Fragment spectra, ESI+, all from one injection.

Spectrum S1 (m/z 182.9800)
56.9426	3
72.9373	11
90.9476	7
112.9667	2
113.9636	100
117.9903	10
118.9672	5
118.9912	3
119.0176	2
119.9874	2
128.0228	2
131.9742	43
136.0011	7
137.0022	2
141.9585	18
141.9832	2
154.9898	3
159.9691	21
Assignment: Reads as inorganic or metal-containing ion. Retention time: 4.2 min.

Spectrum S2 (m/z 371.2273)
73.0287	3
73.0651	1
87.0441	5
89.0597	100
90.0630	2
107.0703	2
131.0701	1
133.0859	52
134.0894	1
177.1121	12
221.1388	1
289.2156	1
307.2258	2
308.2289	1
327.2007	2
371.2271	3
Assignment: [M+H]+ of C16H34O9, probably Octaethylene glycol, OCCOCCOCCOCCOCCOCCOCCOCCO. Class: Organooxygen compounds. Retention time: 4.2 min.
Possible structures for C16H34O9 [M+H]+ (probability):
  73% Octaethylene glycol, OCCOCCOCCOCCOCCOCCOCCOCCO
  27% something else
Peak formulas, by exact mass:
  371.2271 C16H35O9+ (precursor)
  177.1121 C8H17O4+ (*CCOCCOCCOCCO)
  89.0597 C4H9O2+ (*CCOCCO)
  87.0441 C4H7O2+

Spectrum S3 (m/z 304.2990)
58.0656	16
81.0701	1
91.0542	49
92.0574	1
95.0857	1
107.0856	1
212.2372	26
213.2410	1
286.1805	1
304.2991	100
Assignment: [M]+ of C21H38N; probably Benzododecinium, CCCCCCCCCCCC[N+](C)(C)Cc1ccccc1 or a near isomer. Class: Benzene and substituted derivatives. Retention time: 4.3 min.
Possible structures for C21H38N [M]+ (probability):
  70% Benzododecinium, CCCCCCCCCCCC[N+](C)(C)Cc1ccccc1
  30% something else
Peak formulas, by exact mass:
  304.2991 C21H38N+ (precursor)
  212.2372 C14H30N+ (C7H8 lost)
  91.0542 C7H7+
  58.0656 C3H8N+

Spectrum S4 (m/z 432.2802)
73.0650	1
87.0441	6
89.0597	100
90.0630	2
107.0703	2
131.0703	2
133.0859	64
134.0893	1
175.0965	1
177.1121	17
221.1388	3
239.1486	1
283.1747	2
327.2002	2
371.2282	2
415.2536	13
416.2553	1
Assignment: [M+NH4]+ of C18H38O10, probably Nonaethylene glycol, OCCOCCOCCOCCOCCOCCOCCOCCOCCO. Retention time: 4.3 min.
Possible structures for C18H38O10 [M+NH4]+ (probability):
  88% Nonaethylene glycol, OCCOCCOCCOCCOCCOCCOCCOCCOCCO
  12% something else
Peak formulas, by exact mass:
  415.2536 C18H39O10+ (NH3 lost)
  177.1121 C8H17O4+ (*CCOCCOCCOCCO)
  89.0597 C4H9O2+ (*CCOCCO)
  87.0441 C4H7O2+

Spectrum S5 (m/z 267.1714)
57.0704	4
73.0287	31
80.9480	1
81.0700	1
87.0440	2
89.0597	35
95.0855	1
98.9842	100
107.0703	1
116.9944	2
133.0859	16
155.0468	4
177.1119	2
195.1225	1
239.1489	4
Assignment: Fragments with one fitting formula: 89.0597 C4H9O2+, 73.0287 C3H5O2+. Commonly read as 89.0597 (polyethylene glycol unit), though other structures fit. Ranked ion formulas (unconfirmed): C12H28O4P+ (86% of fragment height). Top candidate: [M+H]+ of C12H27O4P. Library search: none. Retention time: 4.3 min.

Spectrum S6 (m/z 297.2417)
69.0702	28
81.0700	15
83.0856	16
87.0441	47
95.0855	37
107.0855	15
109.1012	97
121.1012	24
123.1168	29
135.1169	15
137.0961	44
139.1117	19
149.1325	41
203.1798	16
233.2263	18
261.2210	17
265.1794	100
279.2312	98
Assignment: The ion is C18H33O3+. Retention time: 4.3 min.
Peak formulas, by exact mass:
  279.2312 C18H31O2+ (H2O lost)
  261.2210 C18H29O+ (2 H2O lost)
  233.2263 C17H29+ (CH2O2 + H2O lost)
  203.1798 C15H23+ (C3H10O3 lost)
  149.1325 C11H17+
  139.1117 C9H15O+
  137.0961 C9H13O+
  135.1169 C10H15+
  123.1168 C9H15+
  121.1012 C9H13+
  109.1012 C8H13+
  107.0855 C8H11+
  95.0855 C7H11+
  87.0441 C4H7O2+
  83.0856 C6H11+
  81.0700 C6H9+
  69.0702 C5H9+

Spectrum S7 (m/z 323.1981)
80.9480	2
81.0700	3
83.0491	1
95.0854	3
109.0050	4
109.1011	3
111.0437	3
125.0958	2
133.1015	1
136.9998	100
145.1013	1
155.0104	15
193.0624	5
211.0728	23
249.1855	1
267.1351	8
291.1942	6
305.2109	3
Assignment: [M+H]+ of C15H31O5P, probably butyl 3-dibutoxyphosphorylpropanoate, CCCCOC(=O)CCP(=O)(OCCCC)OCCCC. Class: Organic phosphonic acids and derivatives. Retention time: 4.3 min.
Possible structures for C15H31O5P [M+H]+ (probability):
  72% butyl 3-dibutoxyphosphorylpropanoate, CCCCOC(=O)CCP(=O)(OCCCC)OCCCC
  28% something else
Peak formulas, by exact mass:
  267.1351 C11H24O5P+ (C4H8 lost)
  211.0728 C7H16O5P+
  193.0624 C7H14O4P+
  155.0104 C3H8O5P+
  136.9998 C3H6O4P+

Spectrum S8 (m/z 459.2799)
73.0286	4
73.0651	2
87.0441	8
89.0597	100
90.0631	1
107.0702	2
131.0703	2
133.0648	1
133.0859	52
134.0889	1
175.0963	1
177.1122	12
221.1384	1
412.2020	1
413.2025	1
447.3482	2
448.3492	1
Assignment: [M+H]+ of C20H42O11; best candidate, uncertain: decaethylene glycol, OCCOCCOCCOCCOCCOCCOCCOCCOCCOCCO. Class: Organooxygen compounds. Retention time: 4.4 min.
Possible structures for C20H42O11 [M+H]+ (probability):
  67% decaethylene glycol, OCCOCCOCCOCCOCCOCCOCCOCCOCCOCCO
  33% something else
Peak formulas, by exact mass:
  177.1122 C8H17O4+
  89.0597 C4H9O2+
  87.0441 C4H7O2+
  73.0286 C3H5O2+

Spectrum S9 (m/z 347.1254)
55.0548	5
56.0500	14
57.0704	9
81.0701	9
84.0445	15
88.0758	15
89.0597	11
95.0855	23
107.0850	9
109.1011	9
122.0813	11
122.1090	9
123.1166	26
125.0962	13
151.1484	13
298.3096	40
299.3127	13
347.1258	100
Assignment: The ion is C20H20NaO4+. Another ion of the same compound would help confirm this. Retention time: 4.4 min.

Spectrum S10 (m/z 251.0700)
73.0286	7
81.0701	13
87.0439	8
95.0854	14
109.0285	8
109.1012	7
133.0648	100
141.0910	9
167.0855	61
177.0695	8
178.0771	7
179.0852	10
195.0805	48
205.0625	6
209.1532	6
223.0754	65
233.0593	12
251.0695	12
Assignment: The ion is C16H11O3+. Retention time: 4.4 min.
Peak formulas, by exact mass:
  251.0695 C16H11O3+ (precursor)
  233.0593 C16H9O2+ (H2O lost)
  223.0754 C15H11O2+ (CO lost)
  195.0805 C14H11O+ (C2O2 lost)
  179.0852 C14H11+ (C2O3 lost)
  177.0695 C14H9+ (C2H2O3 lost)
  167.0855 C13H11+ (C3O3 lost)
  109.0285 C6H5O2+

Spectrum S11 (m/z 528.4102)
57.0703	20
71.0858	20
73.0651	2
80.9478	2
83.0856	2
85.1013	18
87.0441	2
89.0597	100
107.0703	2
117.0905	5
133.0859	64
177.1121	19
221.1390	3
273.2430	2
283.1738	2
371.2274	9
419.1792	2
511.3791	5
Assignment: [M+NH4]+ of C26H54O9; probably CCCCCCCCCCOCCOCCOCCOCCOCCOCCOCCOCCO or a near isomer. Retention time: 4.4 min.
Possible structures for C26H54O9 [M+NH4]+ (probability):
  71% CCCCCCCCCCOCCOCCOCCOCCOCCOCCOCCOCCO
  29% something else
Peak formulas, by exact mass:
  371.2274 C16H35O9+
  177.1121 C8H17O4+
  117.0905 C6H13O2+
  89.0597 C4H9O2+
  85.1013 C6H13+
  71.0858 C5H11+
  57.0703 C4H9+

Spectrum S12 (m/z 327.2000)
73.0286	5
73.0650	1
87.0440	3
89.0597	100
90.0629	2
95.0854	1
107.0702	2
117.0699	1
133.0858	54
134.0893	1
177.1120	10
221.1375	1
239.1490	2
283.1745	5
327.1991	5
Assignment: [M+H]+ of C14H30O8, probably heptaethylene glycol, OCCOCCOCCOCCOCCOCCOCCO. Class: Organooxygen compounds. Retention time: 4.4 min.
Possible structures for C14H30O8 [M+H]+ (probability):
  74% heptaethylene glycol, OCCOCCOCCOCCOCCOCCOCCO
  26% something else
Peak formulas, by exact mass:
  327.1991 C14H31O8+ (precursor)
  283.1745 C12H27O7+ (C2H4O lost)
  177.1120 C8H17O4+ (*CCOCCOCCOCCO)
  89.0597 C4H9O2+ (*CCOCCO)
  73.0286 C3H5O2+

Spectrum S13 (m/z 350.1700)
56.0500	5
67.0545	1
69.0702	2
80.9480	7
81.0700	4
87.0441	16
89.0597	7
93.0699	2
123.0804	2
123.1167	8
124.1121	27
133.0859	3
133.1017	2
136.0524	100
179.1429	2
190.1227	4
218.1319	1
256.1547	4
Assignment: Fragments with one fitting formula: 124.1121 C8H14N+, 123.1167 C9H15+, 89.0597 C4H9O2+, 87.0441 C4H7O2+, 56.0500 C3H6N+. Formula: undetermined. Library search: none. Retention time: 4.4 min.

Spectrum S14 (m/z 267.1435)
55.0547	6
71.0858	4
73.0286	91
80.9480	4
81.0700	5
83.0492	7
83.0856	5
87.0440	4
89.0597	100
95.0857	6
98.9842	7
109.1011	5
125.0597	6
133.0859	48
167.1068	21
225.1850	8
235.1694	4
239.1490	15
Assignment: Likely formula C11H22O7 ([M+H]+, ion C11H23O7+). Retention time: 4.4 min.
Possible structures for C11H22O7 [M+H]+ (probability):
  20% O=COCCOCCOCCOCCOCCO (in silico)
  80% something else
Peak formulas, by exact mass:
  239.1490 C10H23O6+ (CO lost)
  167.1068 C10H15O2+
  125.0597 C7H9O2+
  109.1011 C8H13+
  95.0857 C7H11+
  89.0597 C4H9O2+
  87.0440 C4H7O2+
  83.0856 C6H11+
  83.0492 C5H7O+
  81.0700 C6H9+
  73.0286 C3H5O2+
  71.0858 C5H11+
  55.0547 C4H7+

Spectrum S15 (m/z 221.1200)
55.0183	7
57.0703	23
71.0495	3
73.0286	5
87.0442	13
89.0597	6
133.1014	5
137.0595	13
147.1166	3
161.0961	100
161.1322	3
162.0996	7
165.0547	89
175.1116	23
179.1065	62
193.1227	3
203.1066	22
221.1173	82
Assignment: Likely formula C13H16O3 ([M+H]+, ion C13H17O3+). Retention time: 4.5 min.
Peak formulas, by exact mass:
  221.1173 C13H17O3+ (precursor)
  203.1066 C13H15O2+ (H2O lost)
  179.1065 C11H15O2+ (C2H2O lost)
  175.1116 C12H15O+ (CH2O2 lost)
  165.0547 C9H9O3+ (C4H8 lost)
  161.0961 C11H13O+ (C2H4O2 lost)
  137.0595 C8H9O2+ (C5H8O lost)
  87.0442 C4H7O2+
  73.0286 C3H5O2+
  57.0703 C4H9+
  55.0183 C3H3O+

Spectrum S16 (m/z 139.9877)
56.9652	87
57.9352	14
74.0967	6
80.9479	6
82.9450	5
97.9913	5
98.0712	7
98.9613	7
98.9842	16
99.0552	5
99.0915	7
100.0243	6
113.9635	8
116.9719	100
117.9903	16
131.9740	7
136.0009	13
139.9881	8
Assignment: Reads as inorganic or metal-containing ion. Retention time: 4.5 min.

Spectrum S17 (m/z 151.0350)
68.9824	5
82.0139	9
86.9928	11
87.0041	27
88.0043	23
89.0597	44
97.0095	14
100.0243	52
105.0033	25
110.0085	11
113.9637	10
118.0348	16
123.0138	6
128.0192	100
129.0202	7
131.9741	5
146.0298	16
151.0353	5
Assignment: Probably not a sample metabolite as such: magnesium adduct ion, MgC5H7N2O2+. A better scan would help confirm this. Retention time: 4.5 min.

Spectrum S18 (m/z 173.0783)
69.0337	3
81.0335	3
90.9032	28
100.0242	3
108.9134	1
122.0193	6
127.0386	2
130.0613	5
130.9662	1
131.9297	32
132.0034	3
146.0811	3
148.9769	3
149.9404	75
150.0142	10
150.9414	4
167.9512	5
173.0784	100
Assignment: Best ion formula, uncertain: C6H14NaO4+. Some main peaks are unassigned, so the spectrum may be mixed. Retention time: 4.5 min.

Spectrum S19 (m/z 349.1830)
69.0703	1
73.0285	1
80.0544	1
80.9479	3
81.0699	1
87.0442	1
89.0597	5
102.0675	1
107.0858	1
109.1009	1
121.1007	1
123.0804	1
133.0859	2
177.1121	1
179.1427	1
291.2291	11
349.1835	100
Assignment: Best ion formula, uncertain: C14H30NaO8+. Retention time: 4.5 min.

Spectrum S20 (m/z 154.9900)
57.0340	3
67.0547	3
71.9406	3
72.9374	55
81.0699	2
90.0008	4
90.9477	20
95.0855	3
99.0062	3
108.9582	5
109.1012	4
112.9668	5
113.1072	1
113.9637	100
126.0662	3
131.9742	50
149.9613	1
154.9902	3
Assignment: Reads as inorganic or metal-containing ion. Retention time: 4.5 min.

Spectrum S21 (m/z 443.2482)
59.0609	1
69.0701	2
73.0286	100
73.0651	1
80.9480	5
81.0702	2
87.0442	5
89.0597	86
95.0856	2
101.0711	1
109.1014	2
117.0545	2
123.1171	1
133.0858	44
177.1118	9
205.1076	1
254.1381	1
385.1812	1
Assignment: Likely formula C19H38O11 ([M+H]+, ion C19H39O11+). Retention time: 4.6 min.
Possible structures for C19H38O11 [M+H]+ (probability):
  17% O=COCCOCCOCCOCCOCCOCCOCCOCCOCCO (in silico)
  5% O=C(O)CCOCCOCCOCCOCCOCCOCCOCCOCCO
  78% something else
Peak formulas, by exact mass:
  177.1118 C8H17O4+
  89.0597 C4H9O2+
  87.0442 C4H7O2+
  73.0286 C3H5O2+

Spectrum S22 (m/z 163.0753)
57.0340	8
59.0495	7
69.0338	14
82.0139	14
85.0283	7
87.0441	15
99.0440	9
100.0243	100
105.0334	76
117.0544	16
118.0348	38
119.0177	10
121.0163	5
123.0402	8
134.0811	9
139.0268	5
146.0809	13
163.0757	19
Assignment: Best ion formula, uncertain: C10H11O2+. Possibly formed in the source. Some main peaks are unassigned, so the spectrum may be mixed. Retention time: 4.6 min.

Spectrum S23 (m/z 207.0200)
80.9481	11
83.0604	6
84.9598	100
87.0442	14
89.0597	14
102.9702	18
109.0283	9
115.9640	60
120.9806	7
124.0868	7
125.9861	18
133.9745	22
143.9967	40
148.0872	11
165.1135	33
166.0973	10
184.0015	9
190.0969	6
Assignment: Reads as inorganic or metal-containing ion. A better scan would help confirm this. Retention time: 4.6 min.

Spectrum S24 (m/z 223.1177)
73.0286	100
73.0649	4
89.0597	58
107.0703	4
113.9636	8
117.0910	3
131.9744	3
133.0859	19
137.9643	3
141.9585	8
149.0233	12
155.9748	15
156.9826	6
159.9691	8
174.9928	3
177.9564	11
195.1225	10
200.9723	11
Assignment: [M+H]+ of C9H18O6; best candidate, uncertain: 2-[2-[2-(2-hydroxyethoxy)ethoxy]ethoxy]ethyl formate, O=COCCOCCOCCOCCO. Class: Carboxylic acids and derivatives. Retention time: 4.6 min.
Possible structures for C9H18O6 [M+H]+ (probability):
  51% 2-[2-[2-(2-hydroxyethoxy)ethoxy]ethoxy]ethyl formate, O=COCCOCCOCCOCCO
  49% something else
Peak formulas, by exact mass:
  195.1225 C8H19O5+ (CO lost)
  89.0597 C4H9O2+
  73.0286 C3H5O2+

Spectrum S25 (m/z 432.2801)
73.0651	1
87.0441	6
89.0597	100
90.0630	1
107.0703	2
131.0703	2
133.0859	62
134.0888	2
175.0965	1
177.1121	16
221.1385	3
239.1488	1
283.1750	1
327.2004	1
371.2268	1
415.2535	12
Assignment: [M+NH4]+ of C18H38O10, probably Nonaethylene glycol, OCCOCCOCCOCCOCCOCCOCCOCCOCCO. Class: Organooxygen compounds. Retention time: 4.6 min.
Possible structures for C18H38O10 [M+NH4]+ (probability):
  88% Nonaethylene glycol, OCCOCCOCCOCCOCCOCCOCCOCCOCCO
  12% something else
Peak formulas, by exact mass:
  415.2535 C18H39O10+ (NH3 lost)
  177.1121 C8H17O4+ (*CCOCCOCCOCCO)
  89.0597 C4H9O2+ (*CCOCCO)
  87.0441 C4H7O2+

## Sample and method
Source given for the study: environmental samples
Instrument: Q Exactive
Preparation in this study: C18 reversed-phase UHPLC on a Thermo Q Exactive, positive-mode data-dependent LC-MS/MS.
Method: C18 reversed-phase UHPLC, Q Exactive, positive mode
Dataset: EMP 500 Metabolomics
